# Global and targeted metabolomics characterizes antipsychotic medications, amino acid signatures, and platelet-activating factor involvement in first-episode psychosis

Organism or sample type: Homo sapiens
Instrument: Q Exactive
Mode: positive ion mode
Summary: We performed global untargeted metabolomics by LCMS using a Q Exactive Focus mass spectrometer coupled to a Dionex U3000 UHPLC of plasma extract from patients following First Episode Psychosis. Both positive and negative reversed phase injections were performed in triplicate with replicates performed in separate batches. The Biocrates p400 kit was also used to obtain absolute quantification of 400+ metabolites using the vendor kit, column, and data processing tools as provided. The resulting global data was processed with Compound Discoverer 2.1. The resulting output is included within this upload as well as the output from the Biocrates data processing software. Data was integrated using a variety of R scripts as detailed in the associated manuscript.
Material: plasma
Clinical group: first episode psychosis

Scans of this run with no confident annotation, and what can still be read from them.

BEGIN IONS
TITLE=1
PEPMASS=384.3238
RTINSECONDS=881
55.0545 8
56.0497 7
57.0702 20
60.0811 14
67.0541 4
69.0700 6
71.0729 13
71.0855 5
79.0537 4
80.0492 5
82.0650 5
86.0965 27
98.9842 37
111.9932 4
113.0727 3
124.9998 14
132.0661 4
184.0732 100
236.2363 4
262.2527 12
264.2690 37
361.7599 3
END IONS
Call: By mass alone: 86.0965 C5H12N+, 71.0855 C5H11+, 69.0700 C5H9+, 60.0811 C3H10N+, 57.0702 C4H9+, 56.0497 C3H6N+, 55.0545 C4H7+. No confident formula. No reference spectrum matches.

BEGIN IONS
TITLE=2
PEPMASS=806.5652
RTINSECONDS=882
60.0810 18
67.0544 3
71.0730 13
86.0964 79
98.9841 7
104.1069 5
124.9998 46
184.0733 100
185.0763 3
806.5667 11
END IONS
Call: Likely the lipid PC 38:6 (C46H80NO8P, [M+H]+). Confidence 0.81.
Fragment ions: 60.0810 C3H10N+; 86.0964 C5H12N+; 98.9841 H4O4P+; 104.1069 C5H14NO+; 124.9998 C2H6O4P+; 184.0733 C5H15NO4P+; 806.5667 C46H81NO8P+ precursor

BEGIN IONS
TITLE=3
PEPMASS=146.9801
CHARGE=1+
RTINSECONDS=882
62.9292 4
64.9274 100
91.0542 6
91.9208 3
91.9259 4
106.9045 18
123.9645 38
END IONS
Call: Reads as inorganic or metal-containing ion. Confidence 0.80.

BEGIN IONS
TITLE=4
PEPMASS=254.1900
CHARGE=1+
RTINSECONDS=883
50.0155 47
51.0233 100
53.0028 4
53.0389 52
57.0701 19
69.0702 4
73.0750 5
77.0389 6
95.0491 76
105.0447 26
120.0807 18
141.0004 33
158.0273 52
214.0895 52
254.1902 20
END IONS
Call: By mass alone: 120.0807 C8H10N+, 77.0389 C6H5+, 57.0701 C4H9+, 53.0389 C4H5+, 51.0233 C4H3+. Possible markers: 120.0807 (phenylalanine immonium). No confident formula. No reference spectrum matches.

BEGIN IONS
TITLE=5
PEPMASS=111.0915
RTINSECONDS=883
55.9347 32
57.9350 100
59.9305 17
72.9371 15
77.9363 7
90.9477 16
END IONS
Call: Reads as inorganic or metal-containing ion. Confidence 0.80.

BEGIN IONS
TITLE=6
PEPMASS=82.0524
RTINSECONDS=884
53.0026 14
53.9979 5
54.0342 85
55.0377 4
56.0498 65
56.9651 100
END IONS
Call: By mass alone: 54.0342 C3H4N+. No confident formula. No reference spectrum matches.

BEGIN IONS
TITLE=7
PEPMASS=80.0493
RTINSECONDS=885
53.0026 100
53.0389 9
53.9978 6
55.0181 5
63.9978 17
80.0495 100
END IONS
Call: Ion formula C5H6N+; adduct and structure open. This scan alone may not settle the call. Some main peaks are unassigned, so the spectrum may be mixed.

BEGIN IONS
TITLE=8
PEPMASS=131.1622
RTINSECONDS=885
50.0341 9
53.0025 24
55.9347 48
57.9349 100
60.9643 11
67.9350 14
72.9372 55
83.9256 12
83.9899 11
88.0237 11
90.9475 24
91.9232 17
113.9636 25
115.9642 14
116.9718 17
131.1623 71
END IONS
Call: Reads as inorganic or metal-containing ion. Confidence 0.80.
